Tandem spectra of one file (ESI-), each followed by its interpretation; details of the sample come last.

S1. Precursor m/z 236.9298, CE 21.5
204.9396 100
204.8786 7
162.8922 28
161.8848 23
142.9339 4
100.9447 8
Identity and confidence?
Reads as inorganic or metal-containing ion. Confidence 0.80. Retention time: 31.4 min.

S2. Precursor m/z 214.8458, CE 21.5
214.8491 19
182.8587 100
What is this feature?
Reads as inorganic or metal-containing ion. A better scan would help confirm this. Confidence 0.78. The spectrum may be mixed. Retention time: 31.5 min.

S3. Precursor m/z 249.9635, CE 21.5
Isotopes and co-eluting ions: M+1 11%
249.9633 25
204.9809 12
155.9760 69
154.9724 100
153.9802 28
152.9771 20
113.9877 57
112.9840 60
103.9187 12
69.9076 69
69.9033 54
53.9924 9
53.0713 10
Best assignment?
Reads as inorganic or metal-containing ion. Confidence 0.80. Retention time: 31.5 min.

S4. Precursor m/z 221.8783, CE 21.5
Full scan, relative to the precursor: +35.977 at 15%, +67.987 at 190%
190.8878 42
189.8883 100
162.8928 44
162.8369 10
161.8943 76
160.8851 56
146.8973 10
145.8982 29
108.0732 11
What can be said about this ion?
Reads as inorganic or metal-containing ion. Confidence 0.80. Retention time: 31.4 min.

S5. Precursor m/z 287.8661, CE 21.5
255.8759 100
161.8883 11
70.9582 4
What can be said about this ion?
Reads as inorganic or metal-containing ion. A better scan would help confirm this. Confidence 0.78. Retention time: 31.5 min.

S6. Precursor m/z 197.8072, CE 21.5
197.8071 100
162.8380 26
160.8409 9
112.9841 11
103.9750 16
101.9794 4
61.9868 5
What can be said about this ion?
Reads as inorganic or metal-containing ion. Confidence 0.80. Retention time: 31.5 min.

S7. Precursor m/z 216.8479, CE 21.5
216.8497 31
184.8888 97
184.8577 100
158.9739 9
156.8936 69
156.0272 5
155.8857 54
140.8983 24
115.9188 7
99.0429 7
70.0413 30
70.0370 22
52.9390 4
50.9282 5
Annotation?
Reads as inorganic or metal-containing ion. Confidence 0.80. The spectrum may be mixed. Retention time: 31.4 min.

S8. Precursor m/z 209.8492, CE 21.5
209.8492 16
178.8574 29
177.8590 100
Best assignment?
Reads as inorganic or metal-containing ion. Confidence 0.80. Retention time: 31.5 min.

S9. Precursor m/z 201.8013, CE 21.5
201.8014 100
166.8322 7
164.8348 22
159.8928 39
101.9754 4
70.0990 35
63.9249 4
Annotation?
Reads as inorganic or metal-containing ion. Confidence 0.80. Retention time: 31.5 min.

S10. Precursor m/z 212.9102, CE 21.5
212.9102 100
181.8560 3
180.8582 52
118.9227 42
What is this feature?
Reads as inorganic or metal-containing ion. Confidence 0.80. Retention time: 31.5 min.

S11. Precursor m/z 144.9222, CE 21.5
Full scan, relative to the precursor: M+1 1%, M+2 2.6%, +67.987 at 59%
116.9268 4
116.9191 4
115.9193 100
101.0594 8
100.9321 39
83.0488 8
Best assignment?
Reads as inorganic or metal-containing ion. Confidence 0.80. Retention time: 31.5 min.

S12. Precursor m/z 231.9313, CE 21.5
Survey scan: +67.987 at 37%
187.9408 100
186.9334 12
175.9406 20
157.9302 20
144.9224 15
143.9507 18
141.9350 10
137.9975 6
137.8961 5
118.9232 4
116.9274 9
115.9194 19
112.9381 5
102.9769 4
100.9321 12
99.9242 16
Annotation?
Reads as inorganic or metal-containing ion. Confidence 0.80. Retention time: 31.5 min.

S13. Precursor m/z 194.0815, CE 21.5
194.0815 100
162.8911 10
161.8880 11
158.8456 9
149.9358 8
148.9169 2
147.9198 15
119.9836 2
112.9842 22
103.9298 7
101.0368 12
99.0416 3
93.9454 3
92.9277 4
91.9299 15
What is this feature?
Reads as inorganic or metal-containing ion. A better scan would help confirm this. Confidence 0.78. The spectrum may be mixed. Retention time: 31.5 min.

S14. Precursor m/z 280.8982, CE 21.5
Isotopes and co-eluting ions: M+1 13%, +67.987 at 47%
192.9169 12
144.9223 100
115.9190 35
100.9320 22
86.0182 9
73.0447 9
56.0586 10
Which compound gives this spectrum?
Reads as inorganic or metal-containing ion. Confidence 0.80. Retention time: 31.5 min.

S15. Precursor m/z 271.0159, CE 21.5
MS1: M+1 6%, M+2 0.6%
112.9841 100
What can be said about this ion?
Reads as inorganic or metal-containing ion. Confidence 0.80. Retention time: 31.4 min.

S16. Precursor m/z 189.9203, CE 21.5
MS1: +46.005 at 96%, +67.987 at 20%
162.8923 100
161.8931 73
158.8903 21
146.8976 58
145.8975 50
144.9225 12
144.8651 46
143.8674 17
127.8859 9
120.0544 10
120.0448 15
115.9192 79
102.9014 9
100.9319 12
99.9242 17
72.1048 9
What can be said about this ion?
Reads as inorganic or metal-containing ion. Confidence 0.80. Retention time: 31.5 min.

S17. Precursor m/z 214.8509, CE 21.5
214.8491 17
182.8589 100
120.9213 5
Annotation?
Reads as inorganic or metal-containing ion. A better scan would help confirm this. Confidence 0.78. The spectrum may be mixed. Retention time: 31.5 min.

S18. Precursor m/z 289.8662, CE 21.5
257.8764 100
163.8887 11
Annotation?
Reads as inorganic or metal-containing ion. A better scan would help confirm this. Confidence 0.78. Retention time: 31.5 min.

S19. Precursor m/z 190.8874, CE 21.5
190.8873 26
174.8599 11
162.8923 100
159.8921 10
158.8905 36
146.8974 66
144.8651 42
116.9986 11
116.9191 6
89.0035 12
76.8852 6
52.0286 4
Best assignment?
Reads as inorganic or metal-containing ion. Confidence 0.80. The spectrum may be mixed. Retention time: 31.4 min.

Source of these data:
Species: Solanum lycopersicum
Acquired on: Thermo Q Exactive Plus Orbitrap
Preparation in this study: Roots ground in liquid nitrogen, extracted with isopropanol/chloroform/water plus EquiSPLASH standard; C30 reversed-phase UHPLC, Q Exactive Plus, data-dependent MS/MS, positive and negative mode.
Treatment: control (no waterlogging)
Method: C30 reversed phase, negative mode
Material: roots
Strain: Moneymaker
Extract: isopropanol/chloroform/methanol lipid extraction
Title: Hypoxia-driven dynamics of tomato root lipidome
